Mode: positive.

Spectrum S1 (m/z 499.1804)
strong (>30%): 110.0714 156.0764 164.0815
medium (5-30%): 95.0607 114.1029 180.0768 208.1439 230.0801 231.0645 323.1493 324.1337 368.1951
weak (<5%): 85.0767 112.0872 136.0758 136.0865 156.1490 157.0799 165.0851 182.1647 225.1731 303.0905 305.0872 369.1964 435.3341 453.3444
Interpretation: Low-mass fragments fit 156.0764 C6H10N3O2+, 110.0714 C5H8N3+, 95.0607 C5H7N2+. Commonly read as 110.0714 (histidine immonium), though other structures fit. Candidate ion formulas, none certain: C24H27N4O8+ 0.10. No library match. RT 7.6 min.

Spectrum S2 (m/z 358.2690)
strong (>30%): 86.0968 [C5H12N+] 199.1797 [C11H23N2O+]
medium (5-30%): 91.0545 [C7H7+] 245.1853 [C12H25N2O3+]
weak (<5%): 69.0703 70.0656 149.0227 200.1836 227.1749 277.0708
Interpretation: Ion C18H36N3O4+, likely [M+H]+ of C18H35N3O4; structure open. Confidence 0.98. RT 7.5 min.
Candidates for C18H35N3O4 [M+H]+, with the chance of each: 15% Leu-leu-leu, CC(C)CC(N)C(=O)NC(CC(C)C)C(=O)NC(CC(C)C)C(=O)O | 4% Ile-Ile-Ile, CCC(C)C(N)C(=O)NC(C(=O)NC(C(=O)O)C(C)CC)C(C)CC | 81% something else

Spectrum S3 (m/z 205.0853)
strong (>30%): 95.0858 149.0230 [C8H5O3+]
medium (5-30%): 57.0705 [C4H9+] 81.0703 [C6H9+] 87.0444 [C4H7O2+] 101.0601 [C5H9O2+] 107.0856 [C8H11+] 109.1013 111.0443 [C6H7O2+] 123.0805 [C8H11O+] 141.0907 143.1069 150.0269 163.9396 187.0964 205.0853 [precursor]
weak (<5%): 67.0548 69.0703 83.0495 85.0287 105.0703 109.0650 113.9640 121.1010 123.1169 125.0964 127.1118 145.1004 151.0752 151.1112 159.1166 169.0856 187.0755 187.1103
Interpretation: The ion is C12H13O3+. This scan alone may not settle the call. Confidence 0.98. RT 7.6 min.

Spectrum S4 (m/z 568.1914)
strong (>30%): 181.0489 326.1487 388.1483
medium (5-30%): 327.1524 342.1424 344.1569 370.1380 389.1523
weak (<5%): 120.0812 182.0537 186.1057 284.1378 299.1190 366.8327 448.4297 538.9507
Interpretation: Candidate ion formulas, none certain: C29H34N3O5S2+ 0.12. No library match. RT 7.5 min.

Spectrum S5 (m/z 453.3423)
strong (>30%): 199.1081 [C9H15N2O3+] 270.1435 [C12H20N3O4+] 303.0877 322.2474 [C18H32N3O2+] 435.3327 [C24H43N4O3+] 453.3413 [precursor]
medium (5-30%): 53.9595 63.9023 70.9659 72.0814 [C4H10N+] 84.0810 [C5H10N+] 86.0968 [C5H12N+] 114.0919 [C6H12NO+] 120.0808 [C8H10N+] 128.1238 136.0760 [C8H10NO+] 151.0386 [C8H7O3+] 171.1122 [C8H15N2O2+] 209.1650 [C12H21N2O+] 228.1587 [C12H22NO3+] 242.1490 [C11H20N3O3+] 250.1106 285.0781 286.0817 298.7742 304.0934 305.0860 339.2744 [C18H35N4O2+] 345.8862 436.3382
Interpretation: Best ion formula, uncertain: C24H45N4O4+. Confidence 0.59. RT 7.6 min.
Candidates for C24H44N4O4 [M+H]+, with the chance of each: 21% O=C1CCCCCNC(=O)CCCCCNC(=O)CCCCCNC(=O)CCCCCN1 | 4% O=C1CCCCC(=O)NCCCCCCNC(=O)CCCCC(=O)NCCCCCCN1 | 75% something else

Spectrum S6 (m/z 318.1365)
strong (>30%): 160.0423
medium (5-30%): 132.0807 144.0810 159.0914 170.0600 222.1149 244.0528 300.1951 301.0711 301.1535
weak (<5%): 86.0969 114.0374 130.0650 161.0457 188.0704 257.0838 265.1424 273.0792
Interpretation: Low-mass fragments fit 159.0914 C10H11N2+, 144.0810 C10H10N+, 132.0807 C9H10N+. Commonly read as 159.0914 (tryptophan immonium), though other structures fit. No formula scored well. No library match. RT 7.5 min.

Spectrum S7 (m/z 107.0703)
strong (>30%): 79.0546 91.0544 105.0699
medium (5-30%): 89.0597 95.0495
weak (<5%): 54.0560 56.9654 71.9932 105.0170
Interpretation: The ion is C4H11O3+. This scan alone may not settle the call. Some main peaks are unassigned, so the spectrum may be mixed. RT 7.5 min.

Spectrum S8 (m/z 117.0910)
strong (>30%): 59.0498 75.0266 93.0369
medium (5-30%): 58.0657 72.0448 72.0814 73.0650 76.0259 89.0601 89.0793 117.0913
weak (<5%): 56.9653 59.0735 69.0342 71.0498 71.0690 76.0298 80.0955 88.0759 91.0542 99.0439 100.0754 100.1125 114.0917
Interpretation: Ion C6H13O2+, likely [M+H]+ of C6H12O2; structure open. Some main peaks are unassigned, so the spectrum may be mixed. RT 7.5 min.

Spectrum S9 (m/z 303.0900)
strong (>30%): 230.0597 [C13H11ClN2+•] 250.1091 [C16H14N2O+•] 257.0830 [C15H14ClN2+] 270.0545 [C15H11ClN2O+•] 285.0779 [C16H14ClN2O+] 303.0883 [precursor]
medium (5-30%): 140.0702 [C7H10NO2+] 164.0256 [C9H7ClN+] 204.0445 217.0519 [C12H10ClN2+] 228.0569 [C14H11ClN+] 244.0519 [C14H11ClNO+] 249.1015 [C16H13N2O+] 251.1127 268.1194 272.0463 [C15H11ClNO2+] 275.0931 286.0812
weak (<5%): 192.0207 216.0563 221.1069 222.1151 224.1287 235.0850 245.0544 271.0573 288.0649
Interpretation: Best ion formula, uncertain: C16H16ClN2O2+. This scan alone may not settle the call. Confidence 0.74. RT 7.6 min.
Candidates for C16H15ClN2O2 [M+H]+, with the chance of each: 31% 8-Chlororugulovasine A, CNC1Cc2c[nH]c3c(Cl)ccc(c23)C12C=C(C)C(=O)O2 | 69% something else

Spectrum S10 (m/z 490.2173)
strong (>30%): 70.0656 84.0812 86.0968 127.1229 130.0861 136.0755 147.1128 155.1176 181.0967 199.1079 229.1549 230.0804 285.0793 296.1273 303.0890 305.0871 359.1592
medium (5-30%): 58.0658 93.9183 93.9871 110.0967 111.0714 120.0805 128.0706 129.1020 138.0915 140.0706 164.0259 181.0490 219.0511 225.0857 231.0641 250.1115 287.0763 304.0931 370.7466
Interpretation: Low-mass fragments fit 155.1176 C8H15N2O+, 147.1128 C6H15N2O2+, 140.0706 C7H10NO2+, 138.0915 C8H12NO+, 136.0755 C8H10NO+, 130.0861 C6H12NO2+, 129.1020 C6H13N2O+, 128.0706 C6H10NO2+, 127.1229 C7H15N2+, 120.0805 C8H10N+, 110.0967 C7H12N+, 86.0968 C5H12N+, 84.0812 C5H10N+, 70.0656 C4H8N+. Commonly read as 136.0755 (tyrosine immonium), 86.0968 (leucine or isoleucine immonium), 84.0812 (lysine or pipecolate immonium), though other structures fit. No formula scored well. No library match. RT 7.6 min.

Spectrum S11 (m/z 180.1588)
strong (>30%): 89.0600 [C4H9O2+] 107.0705 [C4H11O3+] 133.0643
medium (5-30%): 55.0549 [C4H7+] 56.9654 57.0706 [C4H9+] 79.0547 [C6H7+] 81.0703 [C6H9+] 83.0860 [C6H11+] 93.0703 [C7H9+] 101.0964 [C6H13O+] 105.0338 107.0857 111.9682 117.0699 121.0650 121.1012 135.0802 135.1168 163.0754 163.1107 163.1330 [C8H19O3+]
weak (<5%): 91.0545 95.0860 97.0651 97.9917 105.0701 119.0856 123.0440 123.0803 125.0598 139.9632 145.0654 145.1009 163.0386 163.1450
Interpretation: Best ion formula, uncertain: C8H22NO3+. Confidence 0.86. RT 7.6 min.

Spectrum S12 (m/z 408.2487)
strong (>30%): 86.0967 [C5H12N+] 120.0804 [C8H10N+] 136.0753 [C8H10NO+] 249.1589 [C14H21N2O2+]
medium (5-30%): 137.0793 249.1237 [C13H17N2O3+]
weak (<5%): 102.0553 132.1016 186.0908 197.1281 199.1801 243.1339 245.1864 [C12H25N2O3+] 250.1609 277.0728 381.1548 388.6827
Interpretation: Tentatively Tyr-Leu-Ile, CCC(C)C(NC(=O)C(CC(C)C)NC(=O)C(N)Cc1ccc(O)cc1)C(=O)O or a related isomer (C21H33N3O5, [M+H]+). Confidence 0.52. RT 7.5 min.

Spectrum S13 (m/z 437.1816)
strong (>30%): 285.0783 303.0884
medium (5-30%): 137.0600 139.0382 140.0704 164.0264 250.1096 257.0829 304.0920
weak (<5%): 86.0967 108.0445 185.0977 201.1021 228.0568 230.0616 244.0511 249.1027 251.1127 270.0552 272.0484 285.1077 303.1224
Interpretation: Low-mass fragments fit 140.0704 C7H10NO2+, 137.0600 C8H9O2+. No formula scored well. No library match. RT 7.6 min.

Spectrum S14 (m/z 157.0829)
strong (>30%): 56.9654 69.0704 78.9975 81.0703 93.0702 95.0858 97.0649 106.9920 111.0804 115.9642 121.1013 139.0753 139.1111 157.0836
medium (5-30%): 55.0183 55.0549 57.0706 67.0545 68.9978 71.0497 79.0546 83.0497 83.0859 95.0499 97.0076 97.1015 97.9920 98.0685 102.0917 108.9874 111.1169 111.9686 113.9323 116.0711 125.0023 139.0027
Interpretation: Best ion formula, uncertain: C6H14NaO3+. This ion alone may not settle the call. RT 7.6 min.

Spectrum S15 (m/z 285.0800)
strong (>30%): 250.1093 [C16H14N2O+•] 285.0779 [precursor]
medium (5-30%): 235.0861 [C15H11N2O+] 249.1009 251.1129 257.0832 [C15H14ClN2+] 270.0547 [C15H11ClN2O+•]
Interpretation: Ion C16H14ClN2O+, likely [M+H]+ of C16H13ClN2O; structure open. Confidence 0.76. RT 7.6 min.
Candidates for C16H13ClN2O [M+H]+, with the chance of each: 29% 3-amino-6-chloro-1-methyl-4-phenylquinolin-2-one, Cn1c(=O)c(N)c(-c2ccccc2)c2cc(Cl)ccc21 | 71% something else

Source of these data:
Organisms in the study include: Bacteria, Fungi
Acquired on: Q Exactive Plus
Sample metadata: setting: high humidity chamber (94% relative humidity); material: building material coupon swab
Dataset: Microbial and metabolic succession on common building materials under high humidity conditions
Tags: metabolomics, built environment
